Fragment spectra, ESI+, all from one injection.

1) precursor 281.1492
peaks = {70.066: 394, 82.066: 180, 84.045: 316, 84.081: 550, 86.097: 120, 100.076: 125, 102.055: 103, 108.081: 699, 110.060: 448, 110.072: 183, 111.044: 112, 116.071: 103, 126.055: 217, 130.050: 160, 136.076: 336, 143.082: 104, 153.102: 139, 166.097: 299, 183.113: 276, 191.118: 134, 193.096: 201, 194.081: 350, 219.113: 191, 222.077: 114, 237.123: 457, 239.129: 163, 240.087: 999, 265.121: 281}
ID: Ion C14H21N2O4+, likely [M+H]+ of C14H20N2O4; structure open. Likely class: Carboxylic acids and derivatives. This scan alone may not settle the call. It comes off at 145 s.
Peak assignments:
  m/z 70.066 C4H8N+
  m/z 82.066 C5H8N+
  m/z 84.045 C4H6NO+
  m/z 84.081 C5H10N+
  m/z 86.097 C5H12N+
  m/z 100.076 C5H10NO+
  m/z 102.055 C4H8NO2+
  m/z 108.081 C7H10N+
  m/z 110.060 C6H8NO+
  m/z 111.044 C6H7O2+
  m/z 116.071 C5H10NO2+
  m/z 126.055 C6H8NO2+
  m/z 130.050 C5H8NO3+
  m/z 136.076 C8H10NO+
  m/z 143.082 C6H11N2O2+
  m/z 153.102 C8H13N2O+
  m/z 183.113 C9H15N2O2+ loss of C5H6O2
  m/z 191.118 C11H15N2O+ loss of C3H6O3
  m/z 194.081 C10H12NO3+ loss of C4H9NO
  m/z 219.113 C12H15N2O2+ loss of C2H6O2
  m/z 222.077 C11H12NO4+ loss of C3H9N
  m/z 237.123 C12H17N2O3+ loss of C2H4O

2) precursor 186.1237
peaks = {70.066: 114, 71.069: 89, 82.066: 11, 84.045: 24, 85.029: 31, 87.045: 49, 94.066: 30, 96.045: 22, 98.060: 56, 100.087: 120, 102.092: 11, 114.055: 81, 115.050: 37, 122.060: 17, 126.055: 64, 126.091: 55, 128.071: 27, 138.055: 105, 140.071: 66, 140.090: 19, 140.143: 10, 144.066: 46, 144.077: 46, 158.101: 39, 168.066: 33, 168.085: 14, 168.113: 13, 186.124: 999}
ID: Ion C8H16N3O2+, likely [M+H]+ of C8H15N3O2; structure open. It comes off at 147 s.
Peak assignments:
  m/z 70.066 C4H8N+
  m/z 82.066 C5H8N+
  m/z 84.045 C4H6NO+
  m/z 85.029 C4H5O2+
  m/z 87.045 C4H7O2+ loss of C4H9N3
  m/z 94.066 C6H8N+ loss of C2H8N2O2
  m/z 96.045 C5H6NO+ loss of C3H10N2O
  m/z 98.060 C5H8NO+ loss of C3H8N2O
  m/z 100.087 C4H10N3+ loss of C4H6O2
  m/z 114.055 C5H8NO2+ loss of C3H8N2
  m/z 115.050 C4H7N2O2+ loss of C4H9N
  m/z 122.060 C7H8NO+ loss of CH8N2O
  m/z 126.055 C6H8NO2+ loss of C2H8N2
  m/z 126.091 C7H12NO+ loss of CH4N2O
  m/z 128.071 C6H10NO2+ loss of C2H6N2
  m/z 140.071 C7H10NO2+ loss of CH6N2
  m/z 144.077 C5H10N3O2+ loss of C3H6
  m/z 168.113 C8H14N3O+ loss of H2O
  m/z 186.124 C8H16N3O2+ precursor

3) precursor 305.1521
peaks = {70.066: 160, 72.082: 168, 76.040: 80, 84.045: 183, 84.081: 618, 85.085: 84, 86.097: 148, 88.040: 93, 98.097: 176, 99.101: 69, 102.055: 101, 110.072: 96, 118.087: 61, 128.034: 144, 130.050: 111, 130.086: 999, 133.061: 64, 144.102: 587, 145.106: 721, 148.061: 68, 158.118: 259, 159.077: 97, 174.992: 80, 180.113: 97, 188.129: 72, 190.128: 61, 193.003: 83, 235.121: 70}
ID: Fragments with one fitting formula: 159.077 C6H11N2O3+, 158.118 C8H16NO2+, 144.102 C7H14NO2+, 130.086 C6H12NO2+, 130.050 C5H8NO3+, 128.034 C5H6NO3+, 118.087 C5H12NO2+, 110.072 C5H8N3+, 102.055 C4H8NO2+, 98.097 C6H12N+, 86.097 C5H12N+, 84.081 C5H10N+. Formula: undetermined. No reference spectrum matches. It comes off at 140 s.

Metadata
Study organism: Streptomyces
Instrument: Q Exactive
Sample: genotype: wild type; medium: SY; extract: methanol
Study: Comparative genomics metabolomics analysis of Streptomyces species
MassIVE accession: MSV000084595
